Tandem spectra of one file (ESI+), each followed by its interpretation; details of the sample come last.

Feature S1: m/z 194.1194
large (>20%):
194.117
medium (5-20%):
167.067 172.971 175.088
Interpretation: Best ion formula, uncertain: C11H16NO2+. This scan alone may not settle the call. Retention time: 378 s.

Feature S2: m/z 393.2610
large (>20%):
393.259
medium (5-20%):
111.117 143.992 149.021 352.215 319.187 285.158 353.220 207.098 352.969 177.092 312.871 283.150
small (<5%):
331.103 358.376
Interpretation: Best ion formula, uncertain: C21H38NaO5+. This ion alone may not settle the call. Retention time: 361 s.

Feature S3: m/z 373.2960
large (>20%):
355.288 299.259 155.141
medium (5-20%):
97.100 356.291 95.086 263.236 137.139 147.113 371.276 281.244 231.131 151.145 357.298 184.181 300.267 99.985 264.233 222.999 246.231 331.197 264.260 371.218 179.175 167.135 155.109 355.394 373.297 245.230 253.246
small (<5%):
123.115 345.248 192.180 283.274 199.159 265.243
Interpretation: Composition C21H41O5+; not identified further. This scan alone may not settle the call. Retention time: 377 s.

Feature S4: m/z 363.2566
large (>20%):
363.255 [C19H39O4S+ precursor] 120.996 [C3H5O3S+] 345.246 [C19H37O3S+ (loss of H2O)] 105.037 [C4H9OS+]
medium (5-20%):
346.257 289.176 177.061 169.197 241.243 167.161 109.064 [C7H9O+] 159.052 141.043 122.991 280.274
small (<5%):
121.030 270.095 97.099 107.035 167.181 303.179 127.148 [C9H19+] 290.183 161.054 282.244 102.985 [C3H3O2S+] 301.236 [C17H33O4+ (loss of C2H6S)] 328.235 111.115 170.100 321.209 [C16H33O4S+ (loss of C3H6)] 247.067 241.215 [C15H29O2+ (loss of C4H10O2S)] 244.866
Interpretation: C19H39O4S+; most likely C19H38O4S as [M+H]+. No structure assigned. This scan alone may not settle the call. Confidence 0.80. Retention time: 381 s.

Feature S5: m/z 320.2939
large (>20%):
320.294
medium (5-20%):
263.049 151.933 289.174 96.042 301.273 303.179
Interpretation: Best ion formula, uncertain: C21H38NO+. This scan alone may not settle the call. Retention time: 367 s.

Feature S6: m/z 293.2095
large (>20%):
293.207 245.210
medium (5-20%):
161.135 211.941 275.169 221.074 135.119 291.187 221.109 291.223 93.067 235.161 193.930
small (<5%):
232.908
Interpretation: Best ion formula, uncertain: C16H30NaO3+. This ion alone may not settle the call. Retention time: 368 s.

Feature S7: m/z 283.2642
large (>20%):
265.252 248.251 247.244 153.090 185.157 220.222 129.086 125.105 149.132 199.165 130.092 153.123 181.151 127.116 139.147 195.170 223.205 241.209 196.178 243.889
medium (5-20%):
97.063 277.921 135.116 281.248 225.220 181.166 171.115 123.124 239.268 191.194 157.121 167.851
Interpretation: C18H35O2+; most likely C18H34O2 as [M+H]+. No structure assigned. Much of the strong signal is not assigned to this ion. Retention time: 380 s.

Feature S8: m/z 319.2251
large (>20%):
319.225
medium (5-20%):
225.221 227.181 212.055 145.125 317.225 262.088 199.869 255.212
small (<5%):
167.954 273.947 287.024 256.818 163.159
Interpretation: Best ion formula, uncertain: C20H31O3+. This scan alone may not settle the call. Retention time: 376 s.

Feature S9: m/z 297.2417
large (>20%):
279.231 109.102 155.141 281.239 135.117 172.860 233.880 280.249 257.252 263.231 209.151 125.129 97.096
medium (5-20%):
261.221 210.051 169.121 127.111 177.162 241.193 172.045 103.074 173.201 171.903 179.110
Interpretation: C18H33O3+; most likely C18H32O3 as [M+H]+. No structure assigned. Retention time: 376 s.

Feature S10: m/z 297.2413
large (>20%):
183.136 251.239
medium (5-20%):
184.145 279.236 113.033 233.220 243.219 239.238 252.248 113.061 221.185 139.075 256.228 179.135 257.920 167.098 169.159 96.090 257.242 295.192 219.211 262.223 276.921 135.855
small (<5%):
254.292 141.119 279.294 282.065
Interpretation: Composition C18H33O3+; not identified further. This scan alone may not settle the call. Much of the strong signal is not assigned to this ion. Retention time: 379 s.

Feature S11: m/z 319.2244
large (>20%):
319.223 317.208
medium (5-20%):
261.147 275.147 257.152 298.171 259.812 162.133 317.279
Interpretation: Composition C18H32NaO3+; not identified further. This ion alone may not settle the call. Retention time: 375 s.

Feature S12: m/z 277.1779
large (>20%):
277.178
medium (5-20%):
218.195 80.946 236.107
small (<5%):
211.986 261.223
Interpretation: Best ion formula, uncertain: C17H25O3+. This scan alone may not settle the call. Retention time: 362 s.

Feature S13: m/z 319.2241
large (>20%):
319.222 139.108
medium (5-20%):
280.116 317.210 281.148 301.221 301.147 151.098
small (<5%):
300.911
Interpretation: Best ion formula, uncertain: C18H32NaO3+. Retention time: 377 s.

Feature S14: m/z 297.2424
large (>20%):
183.138 [C11H19O2+ (loss of C7H14O)] 279.232 [C18H31O2+ (loss of H2O)] 251.234
medium (5-20%):
88.040 184.140 153.125 252.240 113.034
small (<5%):
81.072 121.103 279.194 280.232 281.255 141.131 261.216 114.026 95.085 262.220 135.117 163.149 114.018 155.092 89.059 137.131 169.156 251.200 167.098 261.253 276.158 181.120 113.092 109.103 295.224 233.224 124.122
Interpretation: C18H33O3+; most likely C18H32O3 as [M+H]+. No structure assigned. Confidence 0.81. Retention time: 380 s.

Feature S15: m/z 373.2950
large (>20%):
355.283 [C21H39O4+ (loss of H2O)] 299.259 [C18H35O3+ (loss of C3H6O2)] 281.252
medium (5-20%):
356.287 371.273 179.171 155.148 111.117 [C8H15+] 355.243 354.342 356.112 282.256 169.099 267.166 263.236 [C18H31O+ (loss of C3H10O4)] 179.206 133.100 [C10H13+] 357.277 258.060 252.094 352.813 226.831 315.150 365.152 242.106
small (<5%):
300.290
Interpretation: Likely the lipid MG 18:1;O (C21H40O5, [M+H]+). Confidence 0.75. Retention time: 376 s.

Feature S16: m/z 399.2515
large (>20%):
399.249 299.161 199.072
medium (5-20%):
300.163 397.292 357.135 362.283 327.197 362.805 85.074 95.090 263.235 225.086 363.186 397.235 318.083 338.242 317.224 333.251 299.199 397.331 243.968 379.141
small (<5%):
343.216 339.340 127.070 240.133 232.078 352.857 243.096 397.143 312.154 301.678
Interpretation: [M+H]+ of C18H39O7P; a weak lead is Tri(butoxyethyl)phosphate, CCCCOC(C)OP(=O)(OC(C)OCCCC)OC(C)OCCCC or something close to it. Retention time: 364 s.

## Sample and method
Organism: Homo sapiens
MS platform: maXis
Clinical group: healthy, caries free
Method: C18 reverse phase, ESI positive, maXis
Material: saliva
Dentition stage: Primary
Extract: methanol-water (4:1)
Title: Children Saliva
Accession: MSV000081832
